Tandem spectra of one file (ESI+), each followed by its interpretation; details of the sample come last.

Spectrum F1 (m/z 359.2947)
359.2962:884[C24H39O2+ (precursor)] 357.2608:236 195.1384:232[C12H19O2+] 177.1295:279 163.1483:328[C12H19+] 149.1330:619[C11H17+] 135.1157:590 123.1162:563[C9H15+] 121.1002:600[C9H13+] 109.1007:518[C8H13+] 107.0850:287[C8H11+] 95.0849:736[C7H11+] 83.0845:280 81.0693:999[C6H9+]
Call: [M+H-H2O]+ of C24H40O3; best candidate, uncertain: Lithocholic acid, CC(CCC(=O)O)C1CCC2C3CCC4CC(O)CCC4(C)C3CCC12C. Likely class: Steroids and steroid derivatives. Confidence 0.58. Observed at 310 s.
Chance of each structure for C24H40O3 [M+H-H2O]+: Lithocholic acid, CC(CCC(=O)O)C1CCC2C3CCC4CC(O)CCC4(C)C3CCC12C (0.58) | CC(CCC(=O)O)C1CCC2C3CCC4CCCC(O)C4(C)C3CCC12C (0.04) | 7alpha-Hydroxy-5beta-cholan-24-oic Acid, CC(CCC(=O)O)C1CCC2C3C(O)CC4CCCCC4(C)C3CCC12C (0.03) | not listed (0.35)

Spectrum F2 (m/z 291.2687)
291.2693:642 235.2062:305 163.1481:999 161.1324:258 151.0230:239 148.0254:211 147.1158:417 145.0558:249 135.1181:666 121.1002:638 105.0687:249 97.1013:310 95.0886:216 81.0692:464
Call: Composition C20H35O+; not identified further. Observed at 310 s.

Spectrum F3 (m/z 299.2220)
279.2339:150 261.2215:140 243.1149:266 215.0804:127 180.1840:245 179.1763:155 172.9520:132 159.0220:171 151.1462:148 123.1172:859[C9H15+] 109.1004:999[C8H13+] 95.0849:585[C7H11+] 83.0841:134 81.0694:740[C6H9+]
Call: Ion formula probably C17H31O4+. Confidence 0.85. Observed at 314 s.

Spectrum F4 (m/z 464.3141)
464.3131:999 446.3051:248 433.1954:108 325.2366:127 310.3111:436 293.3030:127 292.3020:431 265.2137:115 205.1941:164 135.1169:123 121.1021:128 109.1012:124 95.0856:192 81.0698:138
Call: A weak lead: LPE O-18:2, C23H46NO6P, [M+H]+. Observed at 315 s.

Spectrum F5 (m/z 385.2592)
343.2113:166[C18H31O6+ loss of C3H6] 205.1970:999 150.1361:160 149.1329:430[C11H17+] 137.1342:171 135.1164:390[C10H15+] 121.1006:474[C9H13+] 109.1006:312[C8H13+] 107.0855:228[C8H11+] 99.0809:175[C6H11O+] 95.0859:483[C7H11+] 93.0711:527 81.0682:354 79.0543:352[C6H7+]
Call: Ion formula probably C21H37O6+. This scan alone may not settle the call. Confidence 0.78. Observed at 319 s.

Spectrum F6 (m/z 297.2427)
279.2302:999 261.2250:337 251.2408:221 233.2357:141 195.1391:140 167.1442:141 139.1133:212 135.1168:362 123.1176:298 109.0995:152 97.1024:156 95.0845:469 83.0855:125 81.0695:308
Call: Composition C18H33O3+; not identified further. Observed at 321 s.

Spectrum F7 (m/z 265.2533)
265.2527:999[C18H33O+ (precursor)] 247.2430:305 163.1489:68[C12H19+] 149.1324:125[C11H17+] 135.1164:127[C10H15+] 123.1157:74 121.1032:96 111.1177:101[C8H15+] 109.1019:52[C8H13+] 97.1008:130[C7H13+] 95.0854:123[C7H11+] 85.0648:52[C5H9O+] 83.0842:85 81.0693:133[C6H9+]
Call: Composition C18H33O+; not identified further. Confidence 1.00. Observed at 330 s.

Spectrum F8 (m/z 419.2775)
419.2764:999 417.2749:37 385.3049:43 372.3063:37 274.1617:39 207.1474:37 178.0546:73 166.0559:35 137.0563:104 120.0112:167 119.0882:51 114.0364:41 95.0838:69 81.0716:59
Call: No confident formula. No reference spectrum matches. Observed at 336 s.

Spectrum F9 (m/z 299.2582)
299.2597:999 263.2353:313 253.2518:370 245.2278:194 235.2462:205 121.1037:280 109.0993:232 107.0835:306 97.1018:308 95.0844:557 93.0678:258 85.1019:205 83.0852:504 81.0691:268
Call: Composition C18H35O3+; not identified further. Observed at 336 s.

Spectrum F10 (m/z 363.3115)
363.3063:83[C20H43O5+ (precursor)] 347.3165:67 308.2955:69 294.3181:103 196.1314:63 195.1230:311[C8H19O5+] 177.1122:101 151.0983:117 134.0875:98 133.0855:716 113.1363:89 109.1013:98[C8H13+] 107.0704:61[C4H11O3+] 89.0593:999
Call: Tentatively 3,6,9,12-Tetraoxatetracosan-1-ol, CCCCCCCCCCCCOCCOCCOCCOCCO or a related isomer (C20H42O5, [M+H]+). Likely class: Organooxygen compounds. Confidence 0.55. Observed at 344 s.
Chance of each structure for C20H42O5 [M+H]+: 3,6,9,12-Tetraoxatetracosan-1-ol, CCCCCCCCCCCCOCCOCCOCCOCCO (0.39) | not listed (0.61)

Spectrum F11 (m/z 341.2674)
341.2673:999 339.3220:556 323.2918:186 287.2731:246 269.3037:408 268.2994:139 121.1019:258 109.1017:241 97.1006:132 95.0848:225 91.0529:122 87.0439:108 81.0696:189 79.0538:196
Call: Fragments with one fitting formula: 109.1017 C8H13+, 97.1006 C7H13+, 87.0439 C4H7O2+, 81.0696 C6H9+, 79.0538 C6H7+. No confident formula. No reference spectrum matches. Observed at 344 s.

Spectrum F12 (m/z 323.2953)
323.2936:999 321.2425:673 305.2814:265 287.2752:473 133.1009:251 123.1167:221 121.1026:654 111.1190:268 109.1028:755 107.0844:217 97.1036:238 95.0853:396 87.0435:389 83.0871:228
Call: Composition C21H39O2+; not identified further. This scan alone may not settle the call. Observed at 346 s.

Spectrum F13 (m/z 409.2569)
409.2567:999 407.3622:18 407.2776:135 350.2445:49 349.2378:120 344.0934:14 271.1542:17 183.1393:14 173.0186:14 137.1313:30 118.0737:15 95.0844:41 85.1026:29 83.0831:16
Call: Ion formula probably C21H38NaO6+. This scan alone may not settle the call. Observed at 349 s.

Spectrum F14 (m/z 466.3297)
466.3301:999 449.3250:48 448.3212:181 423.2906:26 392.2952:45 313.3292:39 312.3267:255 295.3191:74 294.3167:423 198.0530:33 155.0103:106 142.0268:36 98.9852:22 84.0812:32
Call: Composition C23H49NO6P+; not identified further. Observed at 349 s.

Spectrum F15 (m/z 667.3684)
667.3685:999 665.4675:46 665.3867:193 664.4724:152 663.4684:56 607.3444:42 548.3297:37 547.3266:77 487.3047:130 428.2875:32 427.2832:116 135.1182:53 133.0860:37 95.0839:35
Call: Losses from the precursor: C6H12O6 to 487.3047. Fragments with one fitting formula: 133.0860 C6H13O3+. Possible markers: 133.0860 (polyethylene glycol unit). No confident formula. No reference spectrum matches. Observed at 349 s.

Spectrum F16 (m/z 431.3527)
431.3518:450[C28H47O3+ (precursor)] 429.3217:63 413.3394:63 221.1154:98 217.1227:51[C14H17O2+] 205.1229:67[C13H17O2+] 203.1064:48[C13H15O2+] 191.1056:52 165.0902:73[C10H13O2+] 152.0777:88 151.0762:999[C9H11O2+] 123.0792:51 95.0849:50[C7H11+]
Call: Ion formula probably C28H47O3+. This scan alone may not settle the call. Confidence 0.87. Observed at 350 s.

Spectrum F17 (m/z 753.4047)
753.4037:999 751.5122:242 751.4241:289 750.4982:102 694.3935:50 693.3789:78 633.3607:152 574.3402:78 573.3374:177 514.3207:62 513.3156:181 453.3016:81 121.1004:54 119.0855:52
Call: Fragments with one fitting formula: 119.0855 C9H11+. No confident formula. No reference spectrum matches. Observed at 351 s.

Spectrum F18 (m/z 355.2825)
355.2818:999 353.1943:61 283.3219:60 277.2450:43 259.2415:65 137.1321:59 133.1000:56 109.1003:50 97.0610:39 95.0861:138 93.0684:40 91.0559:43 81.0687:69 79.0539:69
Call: Composition C19H40NaO4+; not identified further. Another ion of the same compound would help confirm this. Observed at 352 s.

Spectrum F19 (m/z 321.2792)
321.2778:999[C21H37O2+ (precursor)] 303.2671:67[C21H35O+ loss of H2O] 149.1306:61 131.0853:55[C10H11+] 123.1165:65[C9H15+] 121.1015:50[C9H13+] 113.0580:130 109.1002:77[C8H13+] 107.0830:49 95.0848:175[C7H11+] 87.0439:101[C4H7O2+] 81.0687:195 81.0340:46[C5H5O+] 79.0532:149[C6H7+]
Call: Composition C21H37O2+; not identified further. Confidence 1.00. Observed at 353 s.

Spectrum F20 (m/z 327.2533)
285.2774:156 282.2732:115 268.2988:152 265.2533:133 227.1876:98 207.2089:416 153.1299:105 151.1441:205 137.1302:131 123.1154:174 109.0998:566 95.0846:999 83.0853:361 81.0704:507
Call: Composition C19H35O4+; not identified further. Observed at 356 s.

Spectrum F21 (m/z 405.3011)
387.2901:38 205.1211:51 191.1058:181[C12H15O2+] 152.0797:100 151.0758:999[C9H11O2+] 123.0798:87[C8H11O+] 109.0990:46 95.0848:54[C7H11+] 81.0696:71[C6H9+]
Call: Tentatively 11'-Carboxy-gamma-chromanol, Cc1c(O)cc2c(c1C)OC(C)(CCCC(C)CCCC(C)CCC(=O)O)CC2 or a related isomer (C25H40O4, [M+H]+). Confidence 0.68. Observed at 357 s.
Chance of each structure for C25H40O4 [M+H]+: 11'-Carboxy-gamma-chromanol, Cc1c(O)cc2c(c1C)OC(C)(CCCC(C)CCCC(C)CCC(=O)O)CC2 (0.68) | not listed (0.32)

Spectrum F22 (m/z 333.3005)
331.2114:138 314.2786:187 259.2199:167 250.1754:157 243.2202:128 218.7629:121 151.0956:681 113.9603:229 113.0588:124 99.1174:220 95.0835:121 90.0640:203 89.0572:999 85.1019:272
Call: Likely formula C19H40O4 ([M+H]+, ion C19H41O4+). Some main peaks are unassigned, so the spectrum may be mixed. Observed at 370 s.

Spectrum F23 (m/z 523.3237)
523.3256:999[C27H48NaO8+ (precursor)] 521.3436:57 520.3310:23 464.3017:26 463.3057:106[C27H43O6+ loss of H5NaO2] 461.2959:18 403.2806:52[C23H40NaO4+] 210.1242:17[C12H18O3+•] 142.0279:72 133.0864:42 109.1019:36[C8H13+] 95.0887:30 89.0588:27 81.0697:26[C6H9+]
Call: Ion formula probably C27H48NaO8+. This scan alone may not settle the call. Confidence 0.75. Observed at 374 s.
Chance of each structure for C27H48O8 [M+Na]+: 2,3-diacetyloxypropyl 12-acetyloxyoctadecanoate, CCCCCCC(CCCCCCCCCCC(=O)OCC(COC(C)=O)OC(C)=O)OC(C)=O (0.28) | CCCCCCCC(CCCCCCCCCC(=O)OCC(COC(C)=O)OC(C)=O)OC(C)=O (0.03) | not listed (0.69)

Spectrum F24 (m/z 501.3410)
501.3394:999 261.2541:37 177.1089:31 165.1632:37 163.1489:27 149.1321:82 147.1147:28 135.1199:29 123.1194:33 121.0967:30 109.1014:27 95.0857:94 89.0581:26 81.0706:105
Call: Fragments with one fitting formula: 165.1632 C12H21+, 149.1321 C11H17+, 121.0967 C4H13N2O2+, 109.1014 C8H13+, 95.0857 C7H11+. No confident formula. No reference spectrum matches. Observed at 375 s.

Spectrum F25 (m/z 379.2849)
319.2585:291 301.2516:826[C21H33O+ loss of C2H6O3] 219.2091:272 189.1608:196 175.1493:261 173.1308:180 121.1006:172[C9H13+] 115.0756:186[C6H11O2+] 113.0594:999[C6H9O2+] 95.0852:279[C7H11+] 95.0495:384[C6H7O+] 87.0428:411 81.0692:285[C6H9+] 81.0334:332[C5H5O+]
Call: Likely formula C23H38O4 ([M+H]+, ion C23H39O4+). Confidence 0.83. Observed at 378 s.
Chance of each structure for C23H38O4 [M+H]+: Persenone A, CCCCCC=CCC=CCCCCCC=CC(=O)CC(O)COC(C)=O (0.51) | not listed (0.49)

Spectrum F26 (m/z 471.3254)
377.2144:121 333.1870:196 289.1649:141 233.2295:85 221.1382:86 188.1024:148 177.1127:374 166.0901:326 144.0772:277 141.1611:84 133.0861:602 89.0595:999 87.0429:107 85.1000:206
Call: Fragments with one fitting formula: 133.0861 C6H13O3+, 89.0595 C4H9O2+. Possible markers: 133.0861 (polyethylene glycol unit), 89.0595 (polyethylene glycol unit). No confident formula. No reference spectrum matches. Observed at 381 s.

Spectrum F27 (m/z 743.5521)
743.5511:179[C38H79O13+ (precursor)] 547.3356:88 329.3043:102[C20H41O3+] 285.2791:233[C18H37O2+] 269.2467:97[C17H33O2+] 221.1390:155[C10H21O5+] 177.1123:500[C8H17O4+] 161.1180:58[C8H17O3+] 134.0892:59 133.0857:771[C6H13O3+] 117.0907:147[C6H13O2+] 89.0592:999[C4H9O2+] 87.0438:82[C4H7O2+] 85.1010:125[C6H13+]
Call: Tentatively CCCCCCCCCCCCCCOCCOCCOCCOCCOCCOCCOCCOCCOCCOCCOCCOCCO or a related isomer (C38H78O13, [M+H]+). Likely class: Organooxygen compounds. Confidence 0.51. Observed at 384 s.
Chance of each structure for C38H78O13 [M+H]+: CCCCCCCCCCCCCCOCCOCCOCCOCCOCCOCCOCCOCCOCCOCCOCCOCCO (0.38) | not listed (0.62)

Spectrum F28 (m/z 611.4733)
611.4757:132[C32H67O10+ (precursor)] 609.3633:342 415.2558:114 329.3053:100[C20H41O3+] 285.2778:117[C18H37O2+] 269.2477:116[C17H33O2+] 221.1372:102 197.2265:117[C14H29+] 177.1121:463[C8H17O4+] 133.0857:813[C6H13O3+] 117.0910:68[C6H13O2+] 113.1324:79[C8H17+] 89.0594:999[C4H9O2+] 85.1007:175[C6H13+]
Call: Tentatively CCCCCCCCCCCCCCOCCOCCOCCOCCOCCOCCOCCOCCOCCO or a related isomer (C32H66O10, [M+H]+). Likely class: Organooxygen compounds. Confidence 0.51. Observed at 388 s.
Chance of each structure for C32H66O10 [M+H]+: CCCCCCCCCCCCCCOCCOCCOCCOCCOCCOCCOCCOCCOCCO (0.40) | not listed (0.60)

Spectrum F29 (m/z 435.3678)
435.3654:123[C24H51O6+ (precursor)] 285.2776:89 239.1501:380 197.2267:131[C14H29+] 195.1228:81[C8H19O5+] 177.1117:260 151.0962:72[C6H15O4+] 133.0860:575 127.1483:71[C9H19+] 107.0691:77 99.1164:79[C7H15+] 98.9838:729 89.0594:999 85.1012:179[C6H13+]
Call: Tentatively CCCCCCCCCCCCCCOCCOCCOCCOCCOCCO or a related isomer (C24H50O6, [M+H]+). Likely class: Organooxygen compounds. Confidence 0.52. Observed at 392 s.
Chance of each structure for C24H50O6 [M+H]+: CCCCCCCCCCCCCCOCCOCCOCCOCCOCCO (0.29) | not listed (0.71)

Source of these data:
Species: Homo sapiens
Mass spectrometer: maXis
Study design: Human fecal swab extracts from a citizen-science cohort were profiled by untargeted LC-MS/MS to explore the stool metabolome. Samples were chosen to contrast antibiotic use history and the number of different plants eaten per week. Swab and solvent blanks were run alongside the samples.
Preparation in this study: Fecal swabs extracted in 90% ethanol with sonication, dried and resuspended; reverse-phase C18 UHPLC with water/acetonitrile and 0.1% formic acid, Bruker Impact HD qTOF, data-dependent MS/MS.
Sample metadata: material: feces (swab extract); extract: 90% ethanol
Project: AMG 500 09202016
